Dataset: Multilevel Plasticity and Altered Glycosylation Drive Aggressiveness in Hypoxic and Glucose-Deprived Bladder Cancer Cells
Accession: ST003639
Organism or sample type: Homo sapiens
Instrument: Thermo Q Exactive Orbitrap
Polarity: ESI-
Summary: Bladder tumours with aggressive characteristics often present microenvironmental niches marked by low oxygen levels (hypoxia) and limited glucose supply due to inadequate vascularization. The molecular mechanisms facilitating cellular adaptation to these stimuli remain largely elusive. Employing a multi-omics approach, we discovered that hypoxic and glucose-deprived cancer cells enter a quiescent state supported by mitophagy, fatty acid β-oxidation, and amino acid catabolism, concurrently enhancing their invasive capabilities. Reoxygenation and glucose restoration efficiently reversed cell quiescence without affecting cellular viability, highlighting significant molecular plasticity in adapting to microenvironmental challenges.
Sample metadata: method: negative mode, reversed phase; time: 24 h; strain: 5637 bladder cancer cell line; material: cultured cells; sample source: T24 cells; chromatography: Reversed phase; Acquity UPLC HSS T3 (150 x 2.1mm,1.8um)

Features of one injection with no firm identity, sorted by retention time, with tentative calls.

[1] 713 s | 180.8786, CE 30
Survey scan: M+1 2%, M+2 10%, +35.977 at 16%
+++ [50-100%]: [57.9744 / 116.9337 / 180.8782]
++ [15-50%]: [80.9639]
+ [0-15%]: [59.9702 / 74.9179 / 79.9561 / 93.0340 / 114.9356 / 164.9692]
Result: Likely inorganic or metal-containing ion.

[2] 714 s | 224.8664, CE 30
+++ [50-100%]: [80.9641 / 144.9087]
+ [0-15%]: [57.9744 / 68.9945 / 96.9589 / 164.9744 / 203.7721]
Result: Likely inorganic or metal-containing ion.

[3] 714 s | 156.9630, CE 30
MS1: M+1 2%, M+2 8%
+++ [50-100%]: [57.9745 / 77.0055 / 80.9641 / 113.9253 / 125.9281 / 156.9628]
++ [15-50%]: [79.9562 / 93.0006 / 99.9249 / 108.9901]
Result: Likely inorganic or metal-containing ion.

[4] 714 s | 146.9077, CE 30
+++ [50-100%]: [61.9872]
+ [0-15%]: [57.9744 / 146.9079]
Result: Likely inorganic or metal-containing ion. A better scan would help confirm this. The spectrum may be mixed.

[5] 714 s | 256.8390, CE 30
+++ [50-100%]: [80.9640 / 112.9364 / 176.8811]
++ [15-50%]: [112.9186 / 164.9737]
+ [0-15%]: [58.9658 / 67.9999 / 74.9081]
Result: Likely inorganic or metal-containing ion.

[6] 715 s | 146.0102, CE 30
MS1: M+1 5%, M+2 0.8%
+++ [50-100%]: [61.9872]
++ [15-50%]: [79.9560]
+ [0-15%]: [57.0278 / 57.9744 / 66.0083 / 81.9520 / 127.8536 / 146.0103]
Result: Likely inorganic or metal-containing ion.

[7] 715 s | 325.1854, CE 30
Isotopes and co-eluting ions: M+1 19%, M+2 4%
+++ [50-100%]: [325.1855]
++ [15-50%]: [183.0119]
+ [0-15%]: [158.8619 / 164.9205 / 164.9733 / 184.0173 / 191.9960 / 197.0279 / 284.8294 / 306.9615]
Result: Likely formula C18H30O3S ([M-H]-, ion C18H29O3S-). Likely class: Benzene and substituted derivatives. A better scan would help confirm this.
Structure candidates for C18H30O3S [M-H]-, most likely first: 4-dodecan-3-ylbenzenesulfonic acid, CCCCCCCCCC(CC)c1ccc(S(=O)(=O)O)cc1: 0.16; 4-dodecan-6-ylbenzenesulfonic acid, CCCCCCC(CCCCC)c1ccc(S(=O)(=O)O)cc1: 0.11; 4-dodecan-2-ylbenzenesulfonic acid, CCCCCCCCCCC(C)c1ccc(S(=O)(=O)O)cc1: 0.06; Dodecylbenzenesulfonic acid, CCCCCCCCCCCCc1ccc(S(=O)(=O)O)cc1: 0.05; none of these: 0.62
Fragment ions: 183.0119 C8H7O3S-; 197.0279 C9H9O3S-; 325.1855 precursor

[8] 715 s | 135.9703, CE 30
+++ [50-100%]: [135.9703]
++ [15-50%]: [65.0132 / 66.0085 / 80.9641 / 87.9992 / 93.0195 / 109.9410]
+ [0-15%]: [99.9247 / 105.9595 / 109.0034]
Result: Unassigned. The spectrum may be mixed.

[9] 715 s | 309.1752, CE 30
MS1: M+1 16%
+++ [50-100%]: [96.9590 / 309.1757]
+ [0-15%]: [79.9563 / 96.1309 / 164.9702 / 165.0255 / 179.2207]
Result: Likely formula C14H30O5S ([M-H]-, ion C14H29O5S-).

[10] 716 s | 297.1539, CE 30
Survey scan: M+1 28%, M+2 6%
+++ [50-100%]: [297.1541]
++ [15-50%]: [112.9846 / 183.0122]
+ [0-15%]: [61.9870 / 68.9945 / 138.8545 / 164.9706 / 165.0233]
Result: Best ion formula, uncertain: C16H25O3S-. This spectrum alone may not be enough to confirm it.

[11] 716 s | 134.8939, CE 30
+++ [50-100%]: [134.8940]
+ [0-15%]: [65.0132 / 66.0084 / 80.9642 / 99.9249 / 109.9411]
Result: Likely inorganic or metal-containing ion. A better scan would help confirm this.

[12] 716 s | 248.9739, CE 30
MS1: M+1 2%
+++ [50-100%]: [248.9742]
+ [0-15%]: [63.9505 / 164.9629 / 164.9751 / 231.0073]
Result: Likely inorganic or metal-containing ion.

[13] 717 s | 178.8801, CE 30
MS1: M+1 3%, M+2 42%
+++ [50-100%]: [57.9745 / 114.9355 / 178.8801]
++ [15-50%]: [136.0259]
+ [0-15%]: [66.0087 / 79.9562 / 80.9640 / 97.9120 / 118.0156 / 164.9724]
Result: Likely inorganic or metal-containing ion.

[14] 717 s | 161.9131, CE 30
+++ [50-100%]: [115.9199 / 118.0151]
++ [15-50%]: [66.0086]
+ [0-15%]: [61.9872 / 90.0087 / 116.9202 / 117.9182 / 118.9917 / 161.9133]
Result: Likely inorganic or metal-containing ion.

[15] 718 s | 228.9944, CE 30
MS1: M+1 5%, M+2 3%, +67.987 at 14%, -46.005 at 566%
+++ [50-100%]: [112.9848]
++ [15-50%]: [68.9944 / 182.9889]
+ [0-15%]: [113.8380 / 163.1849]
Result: Best ion formula, uncertain: C4H3F6O4-.

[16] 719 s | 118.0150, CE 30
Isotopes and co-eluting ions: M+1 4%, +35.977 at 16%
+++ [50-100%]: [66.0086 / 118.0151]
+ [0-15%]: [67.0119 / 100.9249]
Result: The ion is C3H4NO4-. A better scan would help confirm this.

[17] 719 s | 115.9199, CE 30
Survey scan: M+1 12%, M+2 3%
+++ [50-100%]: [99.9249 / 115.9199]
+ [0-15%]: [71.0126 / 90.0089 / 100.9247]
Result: Likely inorganic or metal-containing ion.

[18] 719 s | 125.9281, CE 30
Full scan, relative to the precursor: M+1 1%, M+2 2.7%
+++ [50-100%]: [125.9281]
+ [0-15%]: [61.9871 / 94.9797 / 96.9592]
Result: Likely inorganic or metal-containing ion. A better scan would help confirm this.

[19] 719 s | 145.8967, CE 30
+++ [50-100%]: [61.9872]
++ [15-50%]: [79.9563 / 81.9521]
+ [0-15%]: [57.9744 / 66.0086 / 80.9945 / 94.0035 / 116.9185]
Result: Likely inorganic or metal-containing ion. The spectrum may be mixed.

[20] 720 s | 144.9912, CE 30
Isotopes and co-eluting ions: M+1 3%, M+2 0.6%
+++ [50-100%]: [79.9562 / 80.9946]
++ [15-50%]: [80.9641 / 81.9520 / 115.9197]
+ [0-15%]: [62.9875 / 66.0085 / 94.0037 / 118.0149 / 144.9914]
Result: Likely inorganic or metal-containing ion.

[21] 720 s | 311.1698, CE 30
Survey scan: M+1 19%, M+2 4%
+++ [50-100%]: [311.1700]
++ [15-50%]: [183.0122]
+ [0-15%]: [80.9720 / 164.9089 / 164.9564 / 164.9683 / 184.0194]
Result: Likely formula C17H28O3S ([M-H]-, ion C17H27O3S-). Likely class: Benzene and substituted derivatives. A better scan would help confirm this.
Structure candidates for C17H28O3S [M-H]-, most likely first: 4-undecan-3-ylbenzenesulfonic acid, CCCCCCCCC(CC)c1ccc(S(=O)(=O)O)cc1: 0.12; 4-undecan-6-ylbenzenesulfonic acid, CCCCCC(CCCCC)c1ccc(S(=O)(=O)O)cc1: 0.10; C11-LAS, CCCCCCC(CCCC)c1ccc(S(=O)(=O)O)cc1: 0.06; 4-undecan-2-ylbenzenesulfonic acid, CCCCCCCCCC(C)c1ccc(S(=O)(=O)O)cc1: 0.06; none of these: 0.66
Fragment ions: 183.0122 C8H7O3S-; 311.1700 precursor

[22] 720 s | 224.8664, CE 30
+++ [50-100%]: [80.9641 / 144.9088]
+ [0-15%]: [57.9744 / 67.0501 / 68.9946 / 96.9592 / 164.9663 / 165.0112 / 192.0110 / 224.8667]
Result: Likely inorganic or metal-containing ion.

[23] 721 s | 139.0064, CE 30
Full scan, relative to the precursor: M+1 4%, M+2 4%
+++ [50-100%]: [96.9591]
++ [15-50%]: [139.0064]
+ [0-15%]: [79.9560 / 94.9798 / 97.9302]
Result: Likely formula C3H8O4S ([M-H]-, ion C3H7O4S-).

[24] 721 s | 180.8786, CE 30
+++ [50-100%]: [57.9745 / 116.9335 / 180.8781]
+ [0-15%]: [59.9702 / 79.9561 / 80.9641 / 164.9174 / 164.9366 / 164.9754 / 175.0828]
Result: Likely inorganic or metal-containing ion.

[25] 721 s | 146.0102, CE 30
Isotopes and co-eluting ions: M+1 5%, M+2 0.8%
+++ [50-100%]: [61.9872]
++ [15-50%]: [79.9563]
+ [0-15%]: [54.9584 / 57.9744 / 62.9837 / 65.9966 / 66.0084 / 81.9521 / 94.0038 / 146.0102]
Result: Likely inorganic or metal-containing ion.

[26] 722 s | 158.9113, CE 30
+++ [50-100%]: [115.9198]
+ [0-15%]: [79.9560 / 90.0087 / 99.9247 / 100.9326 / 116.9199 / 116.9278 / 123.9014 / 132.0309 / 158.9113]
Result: Likely inorganic or metal-containing ion. The spectrum may be mixed.

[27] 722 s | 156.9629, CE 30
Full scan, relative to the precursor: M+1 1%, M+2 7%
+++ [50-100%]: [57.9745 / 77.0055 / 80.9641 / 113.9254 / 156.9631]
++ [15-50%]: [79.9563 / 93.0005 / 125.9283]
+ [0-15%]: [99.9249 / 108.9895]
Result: Likely inorganic or metal-containing ion.

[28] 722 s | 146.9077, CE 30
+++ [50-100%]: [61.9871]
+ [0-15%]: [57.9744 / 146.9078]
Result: Likely inorganic or metal-containing ion. A better scan would help confirm this. The spectrum may be mixed.

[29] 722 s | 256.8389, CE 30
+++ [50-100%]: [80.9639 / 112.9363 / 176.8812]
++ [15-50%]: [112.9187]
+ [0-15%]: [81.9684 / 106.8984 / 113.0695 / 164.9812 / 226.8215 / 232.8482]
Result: Likely inorganic or metal-containing ion.

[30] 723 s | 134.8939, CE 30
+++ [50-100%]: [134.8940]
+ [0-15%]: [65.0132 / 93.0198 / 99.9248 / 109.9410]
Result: Likely inorganic or metal-containing ion.

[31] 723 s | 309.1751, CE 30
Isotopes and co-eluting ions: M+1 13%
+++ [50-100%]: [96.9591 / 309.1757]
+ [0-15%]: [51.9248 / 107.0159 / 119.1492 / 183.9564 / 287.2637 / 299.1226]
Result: Best ion formula, uncertain: C14H29O5S-. A better scan would help confirm this.

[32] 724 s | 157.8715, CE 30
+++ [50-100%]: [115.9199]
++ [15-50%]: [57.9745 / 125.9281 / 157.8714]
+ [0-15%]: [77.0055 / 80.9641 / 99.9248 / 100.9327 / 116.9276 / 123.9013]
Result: Likely inorganic or metal-containing ion. The spectrum may be mixed.

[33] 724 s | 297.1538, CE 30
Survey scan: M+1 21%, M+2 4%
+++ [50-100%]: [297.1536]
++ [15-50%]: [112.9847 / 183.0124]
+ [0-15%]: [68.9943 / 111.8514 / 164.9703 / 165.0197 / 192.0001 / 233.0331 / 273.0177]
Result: Best ion formula, uncertain: C16H25O3S-. This spectrum alone may not be enough to confirm it.

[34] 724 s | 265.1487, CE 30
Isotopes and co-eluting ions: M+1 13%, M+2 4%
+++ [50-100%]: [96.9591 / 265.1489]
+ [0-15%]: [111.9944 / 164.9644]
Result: The ion is C12H25O4S-. A better scan would help confirm this.
